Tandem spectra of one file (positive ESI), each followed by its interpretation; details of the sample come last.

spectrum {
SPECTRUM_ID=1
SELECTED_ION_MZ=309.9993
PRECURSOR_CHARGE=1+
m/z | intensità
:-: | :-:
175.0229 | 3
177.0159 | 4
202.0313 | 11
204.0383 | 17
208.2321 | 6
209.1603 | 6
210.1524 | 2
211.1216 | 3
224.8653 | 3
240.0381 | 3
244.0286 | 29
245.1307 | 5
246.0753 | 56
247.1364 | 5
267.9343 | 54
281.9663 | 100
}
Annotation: Likely inorganic or metal-containing ion. This scan alone may not settle the call. (p = 0.78). Eluted at 55.8 min. Energy setting: 35.

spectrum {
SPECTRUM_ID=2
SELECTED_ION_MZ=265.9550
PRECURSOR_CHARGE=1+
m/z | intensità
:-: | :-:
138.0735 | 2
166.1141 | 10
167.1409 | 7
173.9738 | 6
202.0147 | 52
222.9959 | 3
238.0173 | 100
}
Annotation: Likely inorganic or metal-containing ion. This scan alone may not settle the call. (p = 0.78). Eluted at 55.8 min. Energy setting: 35.

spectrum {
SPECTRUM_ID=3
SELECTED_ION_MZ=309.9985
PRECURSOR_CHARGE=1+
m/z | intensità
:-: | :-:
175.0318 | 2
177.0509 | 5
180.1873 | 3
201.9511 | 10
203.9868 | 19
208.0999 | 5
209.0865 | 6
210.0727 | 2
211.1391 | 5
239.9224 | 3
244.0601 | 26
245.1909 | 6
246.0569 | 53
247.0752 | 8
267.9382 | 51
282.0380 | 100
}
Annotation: Likely inorganic or metal-containing ion. This scan alone may not settle the call. (p = 0.78). Eluted at 55.8 min. Energy setting: 35.

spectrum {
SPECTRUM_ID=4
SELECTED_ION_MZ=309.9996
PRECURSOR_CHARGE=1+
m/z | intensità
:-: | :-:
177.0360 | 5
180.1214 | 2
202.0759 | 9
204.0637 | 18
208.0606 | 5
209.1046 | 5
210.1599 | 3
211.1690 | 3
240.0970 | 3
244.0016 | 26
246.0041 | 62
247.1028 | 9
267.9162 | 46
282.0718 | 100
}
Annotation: Likely inorganic or metal-containing ion. This scan alone may not settle the call. (p = 0.78). Eluted at 55.8 min. Energy setting: 35.

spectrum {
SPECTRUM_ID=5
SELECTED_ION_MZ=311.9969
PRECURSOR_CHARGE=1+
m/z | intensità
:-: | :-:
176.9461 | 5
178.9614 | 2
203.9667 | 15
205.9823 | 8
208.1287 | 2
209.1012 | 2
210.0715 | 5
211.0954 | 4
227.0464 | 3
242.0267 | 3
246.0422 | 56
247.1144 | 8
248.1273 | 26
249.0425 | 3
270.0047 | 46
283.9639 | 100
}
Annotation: Likely inorganic or metal-containing ion. This scan alone may not settle the call. (p = 0.78). Eluted at 55.9 min. Energy setting: 35.

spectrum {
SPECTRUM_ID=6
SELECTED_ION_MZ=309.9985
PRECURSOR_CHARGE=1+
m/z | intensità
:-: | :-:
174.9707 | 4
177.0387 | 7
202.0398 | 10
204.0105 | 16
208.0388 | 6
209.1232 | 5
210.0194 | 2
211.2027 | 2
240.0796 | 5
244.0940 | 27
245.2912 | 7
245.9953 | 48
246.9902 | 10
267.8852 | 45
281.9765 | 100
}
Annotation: Likely inorganic or metal-containing ion. This scan alone may not settle the call. (p = 0.78). Eluted at 55.9 min. Energy setting: 35.

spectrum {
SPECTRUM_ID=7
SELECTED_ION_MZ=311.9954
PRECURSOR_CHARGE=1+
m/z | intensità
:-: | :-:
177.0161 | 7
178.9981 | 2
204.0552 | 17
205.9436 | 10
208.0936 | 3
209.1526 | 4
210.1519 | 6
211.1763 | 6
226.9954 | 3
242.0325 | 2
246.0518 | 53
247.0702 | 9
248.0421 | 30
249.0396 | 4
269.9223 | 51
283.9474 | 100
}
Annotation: Likely inorganic or metal-containing ion. This scan alone may not settle the call. (p = 0.78). Eluted at 55.9 min. Energy setting: 35.

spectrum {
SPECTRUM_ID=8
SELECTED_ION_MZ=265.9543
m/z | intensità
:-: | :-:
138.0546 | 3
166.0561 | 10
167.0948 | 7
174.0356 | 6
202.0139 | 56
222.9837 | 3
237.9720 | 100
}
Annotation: Likely inorganic or metal-containing ion. This scan alone may not settle the call. (p = 0.78). Eluted at 55.9 min. Energy setting: 35.

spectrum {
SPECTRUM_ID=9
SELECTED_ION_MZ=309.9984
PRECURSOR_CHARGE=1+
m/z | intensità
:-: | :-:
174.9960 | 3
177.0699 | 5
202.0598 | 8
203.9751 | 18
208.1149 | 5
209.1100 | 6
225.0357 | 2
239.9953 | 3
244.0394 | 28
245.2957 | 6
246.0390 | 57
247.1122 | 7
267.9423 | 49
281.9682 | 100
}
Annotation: Likely inorganic or metal-containing ion. (p = 0.80). Eluted at 55.9 min. Energy setting: 35.

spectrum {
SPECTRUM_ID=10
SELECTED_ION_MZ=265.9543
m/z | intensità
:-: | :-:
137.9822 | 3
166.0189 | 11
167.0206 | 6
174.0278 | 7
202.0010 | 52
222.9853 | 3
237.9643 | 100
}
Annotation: Likely inorganic or metal-containing ion. This scan alone may not settle the call. (p = 0.78). Eluted at 55.9 min. Energy setting: 35.

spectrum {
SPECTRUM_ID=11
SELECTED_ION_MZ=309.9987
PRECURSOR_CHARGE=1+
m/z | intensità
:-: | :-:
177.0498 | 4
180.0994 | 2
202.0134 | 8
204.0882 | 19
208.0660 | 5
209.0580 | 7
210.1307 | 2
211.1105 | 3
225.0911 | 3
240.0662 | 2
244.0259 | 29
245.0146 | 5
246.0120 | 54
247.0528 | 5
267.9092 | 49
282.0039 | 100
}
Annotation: Likely inorganic or metal-containing ion. This scan alone may not settle the call. (p = 0.78). Eluted at 55.9 min. Energy setting: 35.

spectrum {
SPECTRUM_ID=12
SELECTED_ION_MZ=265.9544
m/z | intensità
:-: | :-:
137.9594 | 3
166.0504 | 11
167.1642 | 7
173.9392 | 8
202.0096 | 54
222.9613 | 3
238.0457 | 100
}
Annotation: Likely inorganic or metal-containing ion. This scan alone may not settle the call. (p = 0.78). Eluted at 55.9 min. Energy setting: 35.

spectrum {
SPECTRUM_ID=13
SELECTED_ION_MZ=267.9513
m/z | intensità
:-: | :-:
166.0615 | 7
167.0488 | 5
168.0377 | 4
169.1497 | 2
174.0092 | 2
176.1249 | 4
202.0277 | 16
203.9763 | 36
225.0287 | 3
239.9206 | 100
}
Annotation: Likely inorganic or metal-containing ion. This scan alone may not settle the call. (p = 0.78). Eluted at 55.9 min. Energy setting: 35.

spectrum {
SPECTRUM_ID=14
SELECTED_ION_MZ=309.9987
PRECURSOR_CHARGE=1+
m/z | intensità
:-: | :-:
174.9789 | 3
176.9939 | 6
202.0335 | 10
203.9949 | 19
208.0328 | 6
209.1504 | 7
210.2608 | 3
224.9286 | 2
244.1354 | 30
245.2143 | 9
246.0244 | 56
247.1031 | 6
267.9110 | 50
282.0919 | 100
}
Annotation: Likely inorganic or metal-containing ion. This scan alone may not settle the call. (p = 0.78). Eluted at 55.9 min. Energy setting: 35.

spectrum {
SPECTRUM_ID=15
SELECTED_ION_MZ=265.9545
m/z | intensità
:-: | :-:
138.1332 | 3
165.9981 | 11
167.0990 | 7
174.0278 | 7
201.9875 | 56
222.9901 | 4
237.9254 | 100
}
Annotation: Likely inorganic or metal-containing ion. This scan alone may not settle the call. (p = 0.78). Eluted at 56.0 min. Energy setting: 35.

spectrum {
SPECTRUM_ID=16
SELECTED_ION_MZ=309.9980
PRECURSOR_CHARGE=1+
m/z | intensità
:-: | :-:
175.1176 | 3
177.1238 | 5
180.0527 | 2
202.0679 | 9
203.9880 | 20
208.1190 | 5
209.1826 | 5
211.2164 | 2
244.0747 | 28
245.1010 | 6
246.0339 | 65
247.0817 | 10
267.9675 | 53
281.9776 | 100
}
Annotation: Likely inorganic or metal-containing ion. This scan alone may not settle the call. (p = 0.78). Eluted at 56.0 min. Energy setting: 35.

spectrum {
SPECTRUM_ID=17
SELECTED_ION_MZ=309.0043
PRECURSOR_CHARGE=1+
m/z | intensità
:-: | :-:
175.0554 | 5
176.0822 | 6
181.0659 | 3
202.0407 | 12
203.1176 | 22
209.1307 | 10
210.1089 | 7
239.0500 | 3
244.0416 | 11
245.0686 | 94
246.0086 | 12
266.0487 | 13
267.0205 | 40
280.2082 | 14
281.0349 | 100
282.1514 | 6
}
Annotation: Likely inorganic or metal-containing ion. This scan alone may not settle the call. (p = 0.78). Eluted at 56.0 min. Energy setting: 35.

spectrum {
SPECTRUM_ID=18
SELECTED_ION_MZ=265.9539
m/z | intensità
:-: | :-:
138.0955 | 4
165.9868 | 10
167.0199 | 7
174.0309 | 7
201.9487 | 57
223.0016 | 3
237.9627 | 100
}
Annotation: Likely inorganic or metal-containing ion. This scan alone may not settle the call. (p = 0.78). Eluted at 56.0 min. Energy setting: 35.

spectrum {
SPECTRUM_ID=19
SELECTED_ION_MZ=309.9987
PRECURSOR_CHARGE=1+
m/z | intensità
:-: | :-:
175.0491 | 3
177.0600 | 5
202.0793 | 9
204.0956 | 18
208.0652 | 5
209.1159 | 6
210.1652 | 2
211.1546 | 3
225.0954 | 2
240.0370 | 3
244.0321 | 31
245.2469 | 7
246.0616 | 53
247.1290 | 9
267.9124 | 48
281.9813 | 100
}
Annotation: Likely inorganic or metal-containing ion. (p = 0.80). Eluted at 56.0 min. Energy setting: 35.

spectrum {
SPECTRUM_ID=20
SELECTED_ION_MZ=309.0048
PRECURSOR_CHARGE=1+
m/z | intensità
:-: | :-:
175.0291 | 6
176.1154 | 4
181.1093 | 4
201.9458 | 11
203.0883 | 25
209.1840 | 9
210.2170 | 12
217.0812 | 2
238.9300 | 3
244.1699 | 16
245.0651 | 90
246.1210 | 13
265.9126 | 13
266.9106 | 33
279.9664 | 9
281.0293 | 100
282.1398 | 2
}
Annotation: Likely inorganic or metal-containing ion. This scan alone may not settle the call. (p = 0.78). Eluted at 56.0 min. Energy setting: 35.

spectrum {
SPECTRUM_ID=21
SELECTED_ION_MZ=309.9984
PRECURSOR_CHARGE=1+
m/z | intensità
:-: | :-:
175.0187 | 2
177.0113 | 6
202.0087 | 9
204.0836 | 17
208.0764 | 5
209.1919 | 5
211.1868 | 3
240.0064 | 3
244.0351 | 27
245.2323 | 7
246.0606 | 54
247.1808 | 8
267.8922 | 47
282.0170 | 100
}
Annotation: Likely inorganic or metal-containing ion. This scan alone may not settle the call. (p = 0.78). Eluted at 56.0 min. Energy setting: 35.

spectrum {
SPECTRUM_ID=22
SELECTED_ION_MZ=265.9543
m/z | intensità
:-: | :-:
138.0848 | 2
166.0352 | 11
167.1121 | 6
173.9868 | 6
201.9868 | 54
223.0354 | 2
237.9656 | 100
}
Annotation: Likely inorganic or metal-containing ion. This scan alone may not settle the call. (p = 0.78). Eluted at 56.0 min. Energy setting: 35.

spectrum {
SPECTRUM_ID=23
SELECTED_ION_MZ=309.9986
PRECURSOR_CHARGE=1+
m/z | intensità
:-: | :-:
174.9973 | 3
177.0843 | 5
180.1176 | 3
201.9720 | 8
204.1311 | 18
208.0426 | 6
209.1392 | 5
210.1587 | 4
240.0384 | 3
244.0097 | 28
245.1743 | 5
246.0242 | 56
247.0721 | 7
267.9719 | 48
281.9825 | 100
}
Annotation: Likely inorganic or metal-containing ion. This scan alone may not settle the call. (p = 0.78). Eluted at 56.1 min. Energy setting: 35.

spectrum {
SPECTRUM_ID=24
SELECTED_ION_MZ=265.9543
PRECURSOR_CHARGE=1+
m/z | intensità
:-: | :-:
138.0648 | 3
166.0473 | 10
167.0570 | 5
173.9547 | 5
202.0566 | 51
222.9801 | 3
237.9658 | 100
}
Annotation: Likely inorganic or metal-containing ion. This scan alone may not settle the call. (p = 0.77). Eluted at 56.1 min. Energy setting: 35.

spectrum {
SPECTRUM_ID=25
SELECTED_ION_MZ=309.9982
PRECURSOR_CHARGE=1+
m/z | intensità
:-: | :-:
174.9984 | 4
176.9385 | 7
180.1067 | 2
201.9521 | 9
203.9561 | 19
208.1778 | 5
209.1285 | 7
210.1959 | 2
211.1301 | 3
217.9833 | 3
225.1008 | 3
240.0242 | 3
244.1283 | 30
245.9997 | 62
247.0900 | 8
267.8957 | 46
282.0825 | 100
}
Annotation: Likely inorganic or metal-containing ion. This scan alone may not settle the call. (p = 0.78). Eluted at 56.1 min. Energy setting: 35.

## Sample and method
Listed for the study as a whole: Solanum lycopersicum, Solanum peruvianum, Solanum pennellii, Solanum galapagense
Mass spectrometer: LTQ-FT (Thermo Fisher Scientific)
Sample: tissue: fruit; cultivar: LA0716; organism: Solanum pennellii
Title: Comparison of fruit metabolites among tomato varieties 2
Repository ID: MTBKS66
